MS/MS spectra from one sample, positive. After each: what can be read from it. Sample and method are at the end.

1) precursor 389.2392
strong (>30%): 84.0809 [C5H10N+] 86.0965 [C5H12N+] 129.1025 [C6H13N2O+] 147.0767 [C5H11N2O3+] 149.0235 [C8H5O3+]
medium (5-30%): 70.0655 [C4H8N+] 72.0811 [C4H10N+] 84.0445 [C4H6NO+] 85.0842 101.1075 [C5H13N2+] 102.0551 [C4H8NO2+] 116.0709 [C5H10NO2+] 130.0502 [C5H8NO3+] 130.0866 [C6H12NO2+] 132.1023 [C6H14NO2+] 137.0462 [C5H5N4O+] 147.1131 [C6H15N2O2+] 197.1290 [C10H17N2O2+] 215.1393 [C10H19N2O3+] 240.1344 [C11H18N3O3+] 243.1339 [C11H19N2O4+] 389.2390 [precursor]
weak (<5%): 71.0859 [C5H11+] 101.0711 [C4H9N2O+] 110.0714 [C5H8N3+] 129.0663 [C5H9N2O2+] 130.1061 167.0340 [C8H7O4+] 196.0973 [C10H14NO3+] 196.1450 [C10H18N3O+] 371.2289 [C17H31N4O5+ loss of H2O]
Result: Tentatively glutamylleucyllysine, CC(C)CC(NC(=O)C(N)CCC(=O)O)C(=O)NC(CCCCN)C(=O)O or a related isomer (C17H32N4O6, [M+H]+). Likely class: Polypeptides. RT = 0.4 min.
Possible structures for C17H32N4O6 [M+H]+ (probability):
  glutamylleucyllysine, CC(C)CC(NC(=O)C(N)CCC(=O)O)C(=O)NC(CCCCN)C(=O)O 21%
  leucylglutamyllysine, CC(C)CC(N)C(=O)NC(CCC(=O)O)C(=O)NC(CCCCN)C(=O)O 9%
  glutamylisoleucyllysine, CCC(C)C(NC(=O)C(N)CCC(=O)O)C(=O)NC(CCCCN)C(=O)O 6%
  IEK, CCC(C)C(N)C(=O)NC(CCC(=O)O)C(=O)NC(CCCCN)C(=O)O 4%
  something else 60%

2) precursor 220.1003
strong (>30%): 72.0810 [C4H10N+] 73.0844 74.0603 [C3H8NO+] 88.0394 [C3H6NO2+] 156.1020 [C8H14NO2+ loss of CH4OS] 202.1079
medium (5-30%): 55.0547 [C4H7+] 56.0500 [C3H6N+] 70.0654 [C4H8N+] 74.0877 83.0492 [C5H7O+] 84.0445 [C4H6NO+] 84.0809 [C5H10N+] 85.0649 [C5H9O+] 86.0965 [C5H12N+] 87.0441 [C4H7O2+] 90.0550 [C3H8NO2+] 100.0757 [C5H10NO+] 101.0598 [C5H9O2+] 111.0443 [C6H7O2+] 112.0759 [C6H10NO+] 116.0708 [C5H10NO2+] 118.0864 [C5H12NO2+] 126.0916 [C7H12NO+ loss of C2H6O2S] 127.0393 [C6H7O3+ loss of C3H11NS] 128.1073 [C7H14NO+ loss of C2H4O2S] 133.0322 [C5H9O2S+ loss of C4H9NO] 136.0761 [C8H10NO+ loss of CH8O2S] 150.0585 [C5H12NO2S+ loss of C4H6O] 162.0584 [C6H12NO2S+ loss of C3H6O] 173.1286 174.1127 [C8H16NO3+ loss of CH2S] 175.0867 184.0973 [C9H14NO3+ loss of H4S] 203.0821 220.0975
Result: Ion formula probably C9H18NO3S+. The call may need more than this one scan. RT = 0.4 min

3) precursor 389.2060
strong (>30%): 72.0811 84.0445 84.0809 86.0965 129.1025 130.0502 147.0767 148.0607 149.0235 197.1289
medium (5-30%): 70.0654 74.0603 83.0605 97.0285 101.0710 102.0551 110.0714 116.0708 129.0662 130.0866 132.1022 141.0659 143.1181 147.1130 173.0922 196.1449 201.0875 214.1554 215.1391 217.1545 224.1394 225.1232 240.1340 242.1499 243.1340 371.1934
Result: Small ions: 173.0922 C7H13N2O3+, 148.0607 C5H10NO4+, 147.1130 C6H15N2O2+, 147.0767 C5H11N2O3+, 143.1181 C7H15N2O+, 141.0659 C6H9N2O2+, 132.1022 C6H14NO2+, 130.0866 C6H12NO2+, 130.0502 C5H8NO3+, 129.1025 C6H13N2O+, 129.0662 C5H9N2O2+, 116.0708 C5H10NO2+, 110.0714 C5H8N3+, 102.0551 C4H8NO2+, 101.0710 C4H9N2O+, 97.0285 C5H5O2+, 86.0965 C5H12N+, 84.0809 C5H10N+, 84.0445 C4H6NO+, 83.0605 C4H7N2+, 74.0603 C3H8NO+, 72.0811 C4H10N+, 70.0654 C4H8N+. Tentative formulas, best first: C21H29N2O5+ (score 0.45, explains 89%). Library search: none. RT = 0.4 min

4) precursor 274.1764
strong (>30%): 86.0965 [C5H12N+] 157.1337 [C8H17N2O+]
medium (5-30%): 84.0809 [C5H10N+] 132.1023 [C6H14NO2+] 158.1369 185.1290 [C9H17N2O2+ loss of C3H7NO2] 203.1395 [C9H19N2O3+ loss of C3H5NO]
weak (<5%): 87.0999 117.0661 [C4H9N2O2+]
Result: Ion C12H24N3O4+, likely [M+H]+ of C12H23N3O4; structure open. Likely class: Polypeptides. RT = 0.6 min.
Possible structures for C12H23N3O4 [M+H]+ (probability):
  Ile-Ala-Ala, CCC(C)C(N)C(=O)NC(C)C(=O)NC(C)C(=O)O 13%
  Leu-Ala-Ala, CC(C)CC(N)C(=O)NC(C)C(=O)NC(C)C(=O)O 7%
  Ala-Ile-Ala, CCC(C)C(NC(=O)C(C)N)C(=O)NC(C)C(=O)O 5%
  Ala-Leu-Ala, CC(C)CC(NC(=O)C(C)N)C(=O)NC(C)C(=O)O 3%
  something else 72%

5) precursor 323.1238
strong (>30%): 86.0965 [C5H12N+] 95.0491 [C6H7O+] 111.0442 [C6H7O2+] 120.0810 [C8H10N+] 131.0819 [C5H11N2O2+] 166.0864 [C9H12NO2+] 270.0761 [C15H12NO4+ loss of 2 H2O + NH3]
medium (5-30%): 67.0546 [C5H7+] 70.0654 [C4H8N+] 72.0810 [C4H10N+] 74.0604 [C3H8NO+] 83.0492 [C5H7O+] 84.0810 [C5H10N+] 86.0602 [C4H8NO+] 87.0553 [C3H7N2O+] 94.0414 110.0602 [C6H8NO+] 121.0844 125.0712 [C6H9N2O+] 130.0865 [C6H12NO2+] 134.0240 [C7H4NO2+] 136.0401 [C7H6NO2+] 136.0760 [C8H10NO+] 159.0765 [C6H11N2O3+] 178.0502 [C9H8NO3+] 217.0970 [C12H13N2O2+] 219.1494 223.1079 [C11H15N2O3+] 225.1239 [C11H17N2O3+ loss of C4H2O3] 228.0653 [C13H10NO3+ loss of C2H9NO3] 242.0815 [C14H12NO3+ loss of CH7NO3] 245.0926 [C13H13N2O3+ loss of C2H6O3] 246.0763 [C13H12NO4+ loss of C2H7NO2] 263.1024 [C13H15N2O4+ loss of C2H4O2] 269.0922 [C15H13N2O3+ loss of 3 H2O] 288.0871 [C15H14NO5+ loss of H2O + NH3]
Result: Ion formula probably C15H19N2O6+. RT = 1.4 min

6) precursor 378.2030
strong (>30%): 72.0810 [C4H10N+] 116.0708 [C5H10NO2+] 136.0761 [C8H10NO+] 235.1442 [C13H19N2O2+]
medium (5-30%): 70.0654 [C4H8N+] 84.0808 [C5H10N+] 86.0965 [C5H12N+] 117.0742 120.0812 [C8H10N+] 137.0793 181.0863 [C10H13O3+] 219.1489 [C13H19N2O+] 263.1391 [C14H19N2O3+] 279.1346 [C14H19N2O4+ loss of C5H9NO]
weak (<5%): 129.1029 [C6H13N2O+] 157.1698 [C9H21N2+] 184.0033 196.0021
Result: Tentatively Tyr-Val-Pro, CC(C)C(NC(=O)C(N)Cc1ccc(O)cc1)C(=O)N1CCCC1C(=O)O or a related isomer (C19H27N3O5, [M+H]+). Likely class: Carboxylic acids and derivatives. RT = 1.6 min.
Possible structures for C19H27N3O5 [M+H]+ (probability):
  Val-Tyr-Pro, CC(C)C(N)C(=O)NC(Cc1ccc(O)cc1)C(=O)N1CCCC1C(=O)O 27%
  Tyr-Val-Pro, CC(C)C(NC(=O)C(N)Cc1ccc(O)cc1)C(=O)N1CCCC1C(=O)O 20%
  something else 53%

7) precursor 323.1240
strong (>30%): 95.0492 [C6H7O+] 111.0442 [C6H7O2+]
medium (5-30%): 70.0654 [C4H8N+] 83.0493 [C5H7O+] 84.0809 [C5H10N+] 86.0965 [C5H12N+] 94.0415 [C6H6O+•] 110.0602 [C6H8NO+] 112.0476 136.0398 [C7H6NO2+] 178.0501 [C9H8NO3+] 207.1132 [C11H15N2O2+] 217.0970 [C12H13N2O2+] 228.0656 [C13H10NO3+ loss of C2H9NO3] 242.0815 [C14H12NO3+ loss of CH7NO3] 246.0762 [C13H12NO4+ loss of C2H7NO2] 260.1032 263.1026 [C13H15N2O4+ loss of C2H4O2] 270.0760 [C15H12NO4+ loss of 2 H2O + NH3] 271.0797 278.1136 279.1707 288.0866 [C15H14NO5+ loss of H2O + NH3]
weak (<5%): 72.0811 [C4H10N+] 226.0867 [C14H12NO2+ loss of CH7NO4] 252.0656 [C15H10NO3+ loss of H9NO3]
Result: Ion C15H19N2O6+, likely [M+NH4]+ of C15H15NO6; structure open. RT = 1.9 min

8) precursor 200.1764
strong (>30%): 90.0914 [C4H12NO+] 132.1135 [C5H14N3O+ loss of C5H8] 200.1763 [precursor]
medium (5-30%): 60.0561 69.0702 [C5H9+] 71.0494 [C4H7O+] 73.0651 [C4H9O+] 86.0965 [C5H12N+] 88.0394 95.0856 [C7H11+] 97.0648 [C6H9O+] 99.0441 123.0806 128.9510 133.1168 136.0760 137.0965 165.0912 183.1020
weak (<5%): 99.0805 [C6H11O+] 127.0756 131.9746 155.1069
Result: Ion C10H22N3O+, likely [M+H]+ of C10H21N3O; structure open. Likely class: Organonitrogen compounds. A better scan would help confirm this. RT = 2.1 min.
Possible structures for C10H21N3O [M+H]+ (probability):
  CC(C)=CCNC(=N)NCCCCO (in silico) 10%
  CC(C)=CCN(CCCCO)C(=N)N (in silico) 3%
  something else 87%

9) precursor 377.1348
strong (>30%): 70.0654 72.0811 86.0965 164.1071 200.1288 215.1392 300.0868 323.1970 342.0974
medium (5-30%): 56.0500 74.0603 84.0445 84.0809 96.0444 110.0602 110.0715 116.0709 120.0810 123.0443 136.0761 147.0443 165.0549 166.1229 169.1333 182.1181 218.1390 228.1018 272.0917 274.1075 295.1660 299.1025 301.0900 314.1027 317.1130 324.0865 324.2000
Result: Neutral losses: H2O + NH3 to 342.0974, C2H4O2 to 317.1130. Small ions: 166.1229 C10H16NO+, 164.1071 C10H14NO+, 136.0761 C8H10NO+, 123.0443 C7H7O2+, 120.0810 C8H10N+, 116.0709 C5H10NO2+, 110.0715 C5H8N3+, 110.0602 C6H8NO+, 96.0444 C5H6NO+, 86.0965 C5H12N+, 84.0809 C5H10N+, 84.0445 C4H6NO+, 74.0603 C3H8NO+, 72.0811 C4H10N+, 70.0654 C4H8N+, 56.0500 C3H6N+. No formula scored well. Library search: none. RT = 2.1 min

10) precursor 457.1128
strong (>30%): 70.0654 [C4H8N+] 72.0810 [C4H10N+] 84.0808 [C5H10N+] 86.0965 [C5H12N+] 215.1392 243.0876 439.1014 [C17H20N4O8P+ loss of H2O]
medium (5-30%): 57.0339 [C3H5O+] 69.0338 [C4H5O+] 81.0336 [C5H5O+] 84.0445 [C4H6NO+] 87.0555 [C3H7N2O+] 88.0394 [C3H6NO2+] 97.0285 [C5H5O2+] 98.9842 [H4O4P+] 99.0442 [C5H7O2+] 102.0552 [C4H8NO2+] 116.0708 [C5H10NO2+] 117.0549 [C5H9O3+] 129.1023 [C6H13N2O+] 130.0866 [C6H12NO2+] 136.0762 [C8H10NO+] 143.1183 [C7H15N2O+] 164.1070 [C10H14NO+] 185.1651 213.1601 227.1028 [C10H15N2O4+] 230.1129 [C9H16N3O4+] 231.0975 [C9H15N2O5+] 261.1444 359.1353 [C17H19N4O5+ loss of H3PO4] 360.1375 373.1758 396.0974 [C16H19N3O7P+ loss of CH3NO2] 421.0898 [C17H18N4O7P+ loss of 2 H2O] 440.1059
Result: [M+H]+ of C17H21N4O9P; best candidate, uncertain: flavin mononucleotide, Cc1cc2nc3c(O)nc(=O)nc-3n(CC(O)C(O)C(O)COP(=O)(O)O)c2cc1C. Likely class: Pteridines and derivatives. RT = 2.2 min.
Possible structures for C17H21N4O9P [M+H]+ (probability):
  flavin mononucleotide, Cc1cc2nc3c(O)nc(=O)nc-3n(CC(O)C(O)C(O)COP(=O)(O)O)c2cc1C 59%
  Cc1cc2nc3c(=O)[nH]c(=O)nc-3n(CC(O)C(OP(=O)(O)O)C(O)CO)c2cc1C 14%
  Cc1cc2nc3c(=O)[nH]c(=O)nc-3n(CC(O)C(O)C(CO)OP(=O)(O)O)c2cc1C 9%
  Cc1ccc2c(nc3c(=O)[nH]c(=O)nc-3n2CC(O)C(O)C(O)COP(=O)(O)O)c1C 6%
  Cc1cc2nc3c(=O)n(P(=O)(O)O)c(=O)nc-3n(CC(O)C(O)C(O)CO)c2cc1C 5%
  something else 7%

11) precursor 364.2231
strong (>30%): 72.0811 [C4H10N+] 171.1494 [C9H19N2O+]
medium (5-30%): 70.0655 [C4H8N+] 84.0809 [C5H10N+] 86.0965 [C5H12N+] 120.0810 [C8H10N+] 166.0864 [C9H12NO2+] 172.1526 199.1447 [C10H19N2O2+] 207.1130 [C11H15N2O2+]
weak (<5%): 116.0709 [C5H10NO2+] 253.1523
Result: Likely Val-Val-Phe, CC(C)C(N)C(=O)NC(C(=O)NC(Cc1ccccc1)C(=O)O)C(C)C or a close isomer (C19H29N3O4, [M+H]+). Likely class: Polypeptides. RT = 2.7 min.
Possible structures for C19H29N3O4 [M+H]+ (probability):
  Val-Val-Phe, CC(C)C(N)C(=O)NC(C(=O)NC(Cc1ccccc1)C(=O)O)C(C)C 73%
  something else 27%

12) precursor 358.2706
strong (>30%): 86.0965 [C5H12N+] 199.1810 [C11H23N2O+]
medium (5-30%): 87.0999 200.1843 227.1754 [C12H23N2O2+]
weak (<5%): 245.1861 [C12H25N2O3+] 312.1174
Result: Ion C18H36N3O4+, likely [M+H]+ of C18H35N3O4; structure open. RT = 2.8 min.
Possible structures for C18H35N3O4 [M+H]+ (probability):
  Leu-leu-leu, CC(C)CC(N)C(=O)NC(CC(C)C)C(=O)NC(CC(C)C)C(=O)O 15%
  Ile-Ile-Ile, CCC(C)C(N)C(=O)NC(C(=O)NC(C(=O)O)C(C)CC)C(C)CC 4%
  something else 81%

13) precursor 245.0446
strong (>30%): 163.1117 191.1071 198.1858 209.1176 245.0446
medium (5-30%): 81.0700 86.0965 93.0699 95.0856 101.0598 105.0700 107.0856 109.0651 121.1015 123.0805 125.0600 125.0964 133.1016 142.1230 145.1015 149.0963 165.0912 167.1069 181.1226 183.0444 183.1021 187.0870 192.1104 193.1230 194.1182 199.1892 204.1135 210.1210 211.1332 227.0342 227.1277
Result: No formula scored well. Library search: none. RT = 3.0 min

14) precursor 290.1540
strong (>30%): 290.1541 [precursor]
medium (5-30%): 166.0865 169.0861 246.1277 [C18H16N+ loss of C2H4O] 255.1592
weak (<5%): 67.0546 [C5H7+] 69.0703 [C5H9+] 71.0495 [C4H7O+] 81.0701 [C6H9+] 91.0542 [C7H7+] 93.0701 [C7H9+] 95.0492 [C6H7O+] 95.0855 [C7H11+] 97.0649 [C6H9O+] 99.0442 99.0804 [C6H11O+] 107.0857 [C8H11+] 109.0650 [C7H9O+] 109.1014 [C8H13+] 119.0858 [C9H11+] 121.0649 [C8H9O+] 123.0808 [C8H11O+] 125.0964 [C8H13O+] 131.0859 [C10H11+] 133.1015 [C10H13+] 135.0806 [C9H11O+] 141.0915 145.1015 [C11H13+] 149.0963 [C10H13O+] 151.0754 173.1327 209.1538 237.1488 247.1310 273.1330 273.1851
Result: Ion formula probably C20H20NO+. This ion alone may not settle the call. RT = 3.3 min

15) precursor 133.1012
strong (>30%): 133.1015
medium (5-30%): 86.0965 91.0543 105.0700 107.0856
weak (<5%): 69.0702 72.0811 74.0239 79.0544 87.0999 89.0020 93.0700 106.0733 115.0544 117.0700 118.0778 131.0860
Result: Neutral losses: C2H4 to 105.0700, C3H6 to 91.0543. Small ions: 131.0860 C10H11+, 107.0856 C8H11+, 105.0700 C8H9+, 93.0700 C7H9+, 91.0543 C7H7+, 79.0544 C6H7+. No formula scored well. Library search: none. RT = 3.4 min

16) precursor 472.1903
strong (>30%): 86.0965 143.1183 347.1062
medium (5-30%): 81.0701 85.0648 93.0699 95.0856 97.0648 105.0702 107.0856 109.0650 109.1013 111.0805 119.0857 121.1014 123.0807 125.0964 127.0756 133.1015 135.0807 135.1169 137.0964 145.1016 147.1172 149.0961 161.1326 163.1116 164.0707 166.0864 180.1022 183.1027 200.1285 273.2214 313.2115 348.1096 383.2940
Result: Small ions: 163.1116 C11H15O+, 161.1326 C12H17+, 149.0961 C10H13O+, 147.1172 C11H15+, 145.1016 C11H13+, 143.1183 C7H15N2O+, 137.0964 C9H13O+, 135.1169 C10H15+, 135.0807 C9H11O+, 133.1015 C10H13+, 127.0756 C7H11O2+, 125.0964 C8H13O+, 123.0807 C8H11O+, 121.1014 C9H13+, 119.0857 C9H11+, 111.0805 C7H11O+, 109.1013 C8H13+, 109.0650 C7H9O+, 107.0856 C8H11+, 105.0702 C8H9+, 97.0648 C6H9O+, 95.0856 C7H11+, 93.0699 C7H9+, 86.0965 C5H12N+, 85.0648 C5H9O+, 81.0701 C6H9+. Tentative formulas, best first: C24H30N3O5S+ (score 0.16, explains 95%). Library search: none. RT = 3.6 min

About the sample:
Organism: Homo sapiens
Instrument: Q Exactive
Study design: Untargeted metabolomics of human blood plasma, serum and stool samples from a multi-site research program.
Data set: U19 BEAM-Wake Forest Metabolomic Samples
